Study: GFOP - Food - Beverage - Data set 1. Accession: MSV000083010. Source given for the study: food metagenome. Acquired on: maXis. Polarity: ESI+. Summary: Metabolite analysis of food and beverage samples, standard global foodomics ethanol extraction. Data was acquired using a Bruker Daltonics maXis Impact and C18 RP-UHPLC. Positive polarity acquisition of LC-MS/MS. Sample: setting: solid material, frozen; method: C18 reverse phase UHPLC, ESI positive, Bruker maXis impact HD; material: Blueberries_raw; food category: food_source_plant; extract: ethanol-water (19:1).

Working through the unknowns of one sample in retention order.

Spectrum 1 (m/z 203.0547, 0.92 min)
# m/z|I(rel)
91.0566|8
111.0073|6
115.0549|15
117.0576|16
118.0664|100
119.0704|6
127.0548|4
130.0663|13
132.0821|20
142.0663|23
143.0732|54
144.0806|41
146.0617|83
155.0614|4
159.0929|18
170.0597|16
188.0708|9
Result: Best ion formula, uncertain: C8H11O6+. This scan alone may not settle the call. Much of the strong signal is not assigned to this ion.

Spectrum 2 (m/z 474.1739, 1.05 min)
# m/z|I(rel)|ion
132.0439|7|
259.1209|16|C13H15N4O2+
284.1156|13|
285.1250|6|C16H17N2O3+
302.1232|11|
317.0670|5|
327.1221|100|
328.1189|17|
345.1313|86|C15H17N6O4+
346.1325|19|
349.0900|9|C13H13N6O6+
Result: Likely Folinic acid, Nc1nc(=O)c2c([nH]1)NCC(CNc1ccc(C(=O)NC(CCC(=O)O)C(=O)O)cc1)N2C=O (C20H23N7O7, [M+H]+). Class: Carboxylic acids and derivatives.
Chance of each structure for C20H23N7O7 [M+H]+: 74% Folinic acid, Nc1nc(=O)c2c([nH]1)NCC(CNc1ccc(C(=O)NC(CCC(=O)O)C(=O)O)cc1)N2C=O; 5% CN1C(=O)c2nc(N)nc(=O)n2CC1CNc1ccc(C(=O)NC(CCC(=O)O)C(=O)O)cc1; 3% 10-Formyltetrahydrofolate, Nc1nc2c(c(=O)[nH]1)NC(CN(C=O)c1ccc(C(=O)NC(CCC(=O)O)C(=O)O)cc1)CN2; 18% not listed

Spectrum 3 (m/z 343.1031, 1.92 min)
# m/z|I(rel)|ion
97.0297|3|
117.0345|3|
135.0457|12|C8H7O2+
145.0300|10|C9H5O2+
163.0396|100|C9H7O3+
164.0437|8|
181.0507|9|C9H9O4+
Result: [M+H]+ of C15H18O9; probably Caffeic acid hexoside, O=C(C=Cc1ccc(O)c(O)c1)OC1OC(CO)C(O)C(O)C1O or a near isomer. Class: Cinnamic acids and derivatives.
Chance of each structure for C15H18O9 [M+H]+: 39% Caffeic acid hexoside, O=C(C=Cc1ccc(O)c(O)c1)OC1OC(CO)C(O)C(O)C1O; 4% Caffeic acid 3-glucoside, O=C(O)C=Cc1ccc(O)c(OC2OC(CO)C(O)C(O)C2O)c1; 57% not listed

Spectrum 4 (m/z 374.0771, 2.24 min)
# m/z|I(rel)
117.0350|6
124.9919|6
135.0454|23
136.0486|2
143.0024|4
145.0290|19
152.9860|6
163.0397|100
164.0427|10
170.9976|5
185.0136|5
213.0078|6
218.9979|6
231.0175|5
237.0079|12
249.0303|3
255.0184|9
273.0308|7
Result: No annotation.

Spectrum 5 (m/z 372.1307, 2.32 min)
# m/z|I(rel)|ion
117.0342|6|C8H5O+
124.9920|6|
135.0444|18|C8H7O2+
143.0034|3|
145.0282|13|C9H5O2+
152.9867|5|
163.0398|100|C9H7O3+
164.0435|10|
167.0035|2|
170.9983|6|
185.0130|5|
213.0085|4|
218.9984|8|
231.0190|6|
237.0082|7|
249.0293|4|
255.0181|10|
273.0310|7|
Result: Tentatively Chlorogenic Acid, O=C(C=Cc1ccc(O)c(O)c1)OC1CC(O)(C(=O)O)CC(O)C1O (C16H18O9, [M+NH4]+). Another ion of the same compound would help confirm this.

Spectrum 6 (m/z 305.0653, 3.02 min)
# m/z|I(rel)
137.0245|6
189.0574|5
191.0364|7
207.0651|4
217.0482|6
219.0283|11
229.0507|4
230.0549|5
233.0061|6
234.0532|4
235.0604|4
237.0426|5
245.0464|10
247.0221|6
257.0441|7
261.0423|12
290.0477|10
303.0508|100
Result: Best ion formula, uncertain: C15H13O7+. This scan alone may not settle the call.

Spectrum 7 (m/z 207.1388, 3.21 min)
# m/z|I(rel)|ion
67.0564|12|
79.0560|10|
91.0565|19|
93.0719|18|
95.0870|100|C7H11+
105.0713|42|C8H9+
107.0871|22|C8H11+
119.0866|39|C9H11+ loss of C4H8O2
121.1036|19|
123.0828|35|
123.1163|12|
131.0869|14|C10H11+ loss of C3H8O2
133.0670|7|
133.1017|14|C10H13+ loss of C3H6O2
137.0984|10|
147.1208|8|
149.0967|27|C10H13O+ loss of C3H6O
174.1048|11|C12H14O+•
Result: C13H19O2+; most likely C13H18O2 as [M+H]+. No structure assigned.
Chance of each structure for C13H18O2 [M+H]+: 6% 4-Oxo-b-ionone, CC(=O)C=CC1=C(C)C(=O)CCC1(C)C; 4% 3,5,5-trimethyl-4-[(E)-3-oxobut-1-enyl]cyclohex-3-en-1-one, CC(=O)C=CC1=C(C)CC(=O)CC1(C)C; 90% not listed

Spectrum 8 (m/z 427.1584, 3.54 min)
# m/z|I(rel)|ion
121.0639|4|
185.0424|19|C6H10NaO5+
221.0492|4|
239.0583|7|
257.0715|5|
265.1045|100|C12H18NaO5+
266.1087|17|
281.0698|9|
300.0897|4|
425.1837|7|
427.1608|21|C18H28NaO10+ (precursor)
Result: Best ion formula, uncertain: C18H28NaO10+.
Chance of each structure for C18H28O10 [M+Na]+: 16% CC(=CC=CCC(C)C(O)CC(=O)O)C(=O)OC1OC(CO)C(O)C(O)C1O; 84% not listed

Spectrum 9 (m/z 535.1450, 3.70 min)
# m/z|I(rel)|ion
209.1545|3|
331.0818|100|C17H15O7+
332.0858|23|
333.0862|3|
343.0811|4|
362.0635|3|
377.0872|12|C18H17O9+
Result: Best ion formula, uncertain: C25H27O13+.

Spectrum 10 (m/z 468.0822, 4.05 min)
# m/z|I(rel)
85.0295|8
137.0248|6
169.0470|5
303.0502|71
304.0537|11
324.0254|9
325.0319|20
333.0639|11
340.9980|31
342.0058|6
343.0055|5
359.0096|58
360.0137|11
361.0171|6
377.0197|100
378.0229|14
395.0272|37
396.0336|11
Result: Mass differences fit C3H9NO2 to 377.0197. Small ions: 85.0295 C4H5O2+.

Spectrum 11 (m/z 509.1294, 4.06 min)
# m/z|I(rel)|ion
249.0407|2|
286.0475|2|
287.0554|4|
303.0505|15|C15H11O7+
304.0543|3|
315.0509|3|
332.0535|3|
347.0767|100|C17H15O8+
348.0803|21|
349.0834|3|
Result: [M+H]+ of C23H24O13; probably Syringetin-3-O-glucoside, COc1cc(-c2oc3cc(O)cc(O)c3c(=O)c2OC2OC(CO)C(O)C(O)C2O)cc(OC)c1O or a near isomer. Class: Flavonoids.
Chance of each structure for C23H24O13 [M+H]+: 15% Syringetin-3-O-glucoside, COc1cc(-c2oc3cc(O)cc(O)c3c(=O)c2OC2OC(CO)C(O)C(O)C2O)cc(OC)c1O; 85% not listed

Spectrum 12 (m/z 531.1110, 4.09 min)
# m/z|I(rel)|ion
227.0539|19|C8H12NaO6+
287.0562|4|
303.0522|3|
324.0238|31|C15H9NaO7+•
325.0316|34|C15H10NaO7+
326.0338|4|
331.0766|2|
369.0560|3|
399.0715|18|C18H16NaO9+
400.0745|5|
401.0789|2|
529.0955|100|
Result: Best ion formula, uncertain: C23H24NaO13+. Class: Flavonoids. This scan alone may not settle the call.

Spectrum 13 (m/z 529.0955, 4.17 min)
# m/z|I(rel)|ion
127.0413|5|
135.0826|11|
163.0765|6|C10H11O2+
227.0538|43|C8H12NaO6+
228.0580|6|
303.0511|43|
304.0562|12|
324.0250|26|C15H9NaO7+•
325.0327|24|C15H10NaO7+
326.0357|4|
340.9997|13|
359.0075|27|
360.0115|5|
377.0183|41|C16H9O11+
378.0241|9|
395.0295|14|
396.0334|5|
529.0955|100|C23H22NaO13+ (precursor)
Result: [M+Na]+ of C23H22O13; probably Quercetin-3-O-glucosyl-6''-acetate, CC(=O)OCC1OC(Oc2c(-c3ccc(O)c(O)c3)oc3cc(O)cc(O)c3c2=O)C(O)C(O)C1O or a near isomer.
Chance of each structure for C23H22O13 [M+Na]+: 22% Quercetin-3-O-glucosyl-6''-acetate, CC(=O)OCC1OC(Oc2c(-c3ccc(O)c(O)c3)oc3cc(O)cc(O)c3c2=O)C(O)C(O)C1O; 4% CC(=O)OC1C(Oc2c(-c3ccc(O)c(O)c3)oc3cc(O)cc(O)c3c2=O)OC(CO)C(O)C1O; 74% not listed

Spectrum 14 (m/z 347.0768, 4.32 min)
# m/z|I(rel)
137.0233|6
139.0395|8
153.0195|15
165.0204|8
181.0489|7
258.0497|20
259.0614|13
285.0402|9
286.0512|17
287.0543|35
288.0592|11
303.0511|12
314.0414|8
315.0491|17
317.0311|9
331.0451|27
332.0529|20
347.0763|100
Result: Best ion formula, uncertain: C17H15O8+. This scan alone may not settle the call.

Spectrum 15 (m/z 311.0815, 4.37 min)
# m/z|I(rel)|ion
92.0510|11|C6H6N+ (*c1ccc(N)cc1)
108.0460|38|C6H6NO+
109.0481|2|
127.0507|3|
141.0535|3|
154.0620|12|C6H8N3O2+ (*Nc1cc(OC)nc(OC)n1)
155.0692|7|
156.0121|36|C6H6NO2S+ (*S(=O)(=O)c1ccc(N)cc1)
156.0774|100|C6H10N3O2+ (*Nc1cc(OC)nc(OC)n1)
157.0157|2|
157.0497|3|
157.0803|5|
173.0593|8|
218.0241|7|C6H8N3O4S+ (*S(=O)(=O)Nc1cc(OC)nc(OC)n1)
230.0789|4|
245.1042|10|C12H13N4O2+ loss of H2O2S
311.0819|15|C12H15N4O4S+ (precursor)
Result: Likely Sulfadimethoxine, COc1cc(NS(=O)(=O)c2ccc(N)cc2)nc(OC)n1 (C12H14N4O4S, [M+H]+). Class: Benzene and substituted derivatives.
Chance of each structure for C12H14N4O4S [M+H]+: 79% Sulfadimethoxine, COc1cc(NS(=O)(=O)c2ccc(N)cc2)nc(OC)n1; 9% sulphamoprine, COc1cc(OC)nc(NS(=O)(=O)c2ccc(N)cc2)n1; 5% Sulfadoxine, COc1ncnc(NS(=O)(=O)c2ccc(N)cc2)c1OC; 7% not listed

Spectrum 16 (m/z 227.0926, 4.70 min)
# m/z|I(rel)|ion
95.0511|5|
107.0141|2|
111.0453|3|
121.0349|3|
123.0442|7|C7H7O2+
125.0244|26|C6H5O3+
139.0432|3|
140.0476|100|C7H8O3+•
141.0517|4|
148.0155|2|
154.0632|4|
155.0690|3|
181.0499|12|C9H9O4+ loss of C2H6O
Result: Tentatively ethyl 4-hydroxy-3,5-dimethoxybenzoate, CCOC(=O)c1cc(OC)c(O)c(OC)c1 (C11H14O5, [M+H]+). Class: Benzene and substituted derivatives.
Chance of each structure for C11H14O5 [M+H]+: 68% ethyl 4-hydroxy-3,5-dimethoxybenzoate, CCOC(=O)c1cc(OC)c(O)c(OC)c1; 8% COc1cc(C(=O)CCO)cc(OC)c1O; 24% not listed

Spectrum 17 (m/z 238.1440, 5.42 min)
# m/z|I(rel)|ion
94.0680|3|
109.0661|12|C7H9O+
119.0853|5|C9H11+
121.0881|4|
135.1051|3|
136.1129|36|C9H14N+
137.0977|5|C9H13O+
148.0760|18|C9H10NO+ loss of C4H10O2
149.0837|6|
150.1288|7|C10H16N+ loss of C3H4O3
162.0905|3|
178.1236|100|C11H16NO+ loss of C2H4O2
179.1266|10|
180.1307|2|
238.1446|7|C13H20NO3+ (precursor)
Result: C13H20NO3+; most likely C13H19NO3 as [M+H]+. No structure assigned.

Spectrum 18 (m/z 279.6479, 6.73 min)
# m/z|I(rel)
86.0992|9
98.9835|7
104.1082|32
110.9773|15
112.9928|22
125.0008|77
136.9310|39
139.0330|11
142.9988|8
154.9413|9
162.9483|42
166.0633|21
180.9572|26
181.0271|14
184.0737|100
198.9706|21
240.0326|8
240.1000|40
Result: Unassigned.

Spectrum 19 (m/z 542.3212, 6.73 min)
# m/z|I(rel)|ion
86.0988|6|
95.0860|4|C7H11+
104.1063|5|
109.1016|3|
123.1184|4|
146.9829|100|C2H5NaO4P+
147.9881|3|
184.0740|4|
240.0993|9|
337.2747|72|
338.2785|18|
359.2592|4|
473.1944|5|
483.2475|68|
484.2523|20|
502.2572|3|
539.8208|4|
542.3224|26|C26H50NNaO7P+ (precursor)
Result: C26H50NNaO7P+; most likely C26H50NO7P as [M+Na]+. No structure assigned. Class: Glycerophospholipids.

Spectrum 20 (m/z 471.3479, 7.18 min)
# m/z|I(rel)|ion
105.0704|3|C8H9+
119.0849|9|
135.1198|3|
149.1307|3|
157.1040|3|
175.1488|8|C13H19+
187.1461|3|
189.1645|18|C14H21+
201.1642|5|C15H21+
215.1411|3|
217.1600|4|C15H21O+
235.1723|14|
271.2005|4|
317.2117|8|C20H29O3+
407.3326|6|C29H43O+ loss of CH2O2 + H2O
425.3411|28|C29H45O2+ loss of CH2O2
426.3483|5|
471.3469|100|C30H47O4+ (precursor)
Result: Tentatively enoxolone, CC1(C(=O)O)CCC2(C)CCC3(C)C(=CC(=O)C4C5(C)CCC(O)C(C)(C)C5CCC43C)C2C1 (C30H46O4, [M+H]+).
Chance of each structure for C30H46O4 [M+H]+: 57% enoxolone, CC1(C(=O)O)CCC2(C)CCC3(C)C(=CC(=O)C4C5(C)CCC(O)C(C)(C)C5CCC43C)C2C1; 7% Obtusilin, CC1CCC2(C(=O)O)CCC3(C)C(=CC(=O)C4C5(C)CCC(O)C(C)(C)C5CCC43C)C2C1C; 5% CC1(C)CCC2(C(=O)O)CCC3(C)C(=CC(=O)C4C5(C)CCC(O)C(C)(C)C5CCC43C)C2C1; 31% not listed

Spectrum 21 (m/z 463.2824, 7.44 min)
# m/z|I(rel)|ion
81.0718|5|
83.0880|3|
93.0716|3|
95.0875|6|
98.9857|9|H4O4P+
107.0876|3|
109.1020|5|C8H13+
121.1032|4|
123.1167|3|
127.0166|11|C2H8O4P+
133.1021|4|
147.1185|4|
155.0114|10|C3H8O5P+
183.0421|8|C5H12O5P+
201.0544|5|C5H14O6P+
263.2363|5|
337.2751|100|C21H37O3+
338.2787|20|
Result: Tentatively CCCCCC=CCC=CCCCCCCCC(=O)OCC(O)COP(=O)(O)OCC or a related isomer (C23H43O7P, [M+H]+). Class: Glycerophospholipids.
Chance of each structure for C23H43O7P [M+H]+: 41% CCCCCC=CCC=CCCCCCCCC(=O)OCC(O)COP(=O)(O)OCC; 5% CCCCCC=CCC=CCCCCCCCC(=O)OC(CO)COP(=O)(O)OCC (in silico); 54% not listed

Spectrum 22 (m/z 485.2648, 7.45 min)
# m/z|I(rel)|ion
81.0726|3|
95.0894|7|
109.1026|7|C8H13+
121.0993|3|
123.1177|4|C9H15+
133.1043|3|
148.9977|100|C2H7NaO4P+
161.1337|5|C12H17+
175.1477|3|
223.0334|7|
263.2374|4|
319.1970|3|
337.2753|60|
338.2768|16|
359.2540|8|
485.2630|33|C23H43NaO7P+ (precursor)
Result: Tentatively CCCCCC=CCC=CCCCCCCCC(=O)OCC(O)COP(=O)(O)OCC or a related isomer (C23H43O7P, [M+Na]+). Class: Glycerophospholipids.
Chance of each structure for C23H43O7P [M+Na]+: 35% CCCCCC=CCC=CCCCCCCCC(=O)OCC(O)COP(=O)(O)OCC; 7% CCCCCC=CCC=CCCCCCCCC(=O)OCC(O)COP(=O)(OC)OC (in silico); 58% not listed

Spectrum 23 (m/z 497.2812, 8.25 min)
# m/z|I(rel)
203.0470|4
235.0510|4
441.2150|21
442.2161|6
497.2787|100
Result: Composition C28H43NaO4P+; not identified further. Another ion of the same compound would help confirm this.

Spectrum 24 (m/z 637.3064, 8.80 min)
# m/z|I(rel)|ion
147.1174|9|C11H15+
148.9979|3|
239.0485|4|C11H12O4P+
295.1095|3|
337.0246|33|C11H15O8P2+
338.0263|3|
393.0868|37|C15H23O8P2+
394.0895|8|
469.1173|9|C21H27O8P2+
513.3585|9|C32H49O5+
514.3621|2|
525.1800|37|C25H35O8P2+
526.1840|12|
527.1879|3|
581.2431|100|C29H43O8P2+ loss of C4H8
582.2492|32|
583.2491|5|
637.3059|30|C33H51O8P2+ (precursor)
Result: Best ion formula, uncertain: C33H51O8P2+.
Chance of each structure for C33H50O8P2 [M+H]+: 47% CC(C)(C)c1ccc(OP2(=O)OCC3(CO2)COP(=O)(Oc2ccc(C(C)(C)C)cc2C(C)(C)C)OC3)c(C(C)(C)C)c1; 53% not listed

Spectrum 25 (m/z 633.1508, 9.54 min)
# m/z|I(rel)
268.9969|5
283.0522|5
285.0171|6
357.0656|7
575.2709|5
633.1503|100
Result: Reads as siloxane background ion. This scan alone may not settle the call.
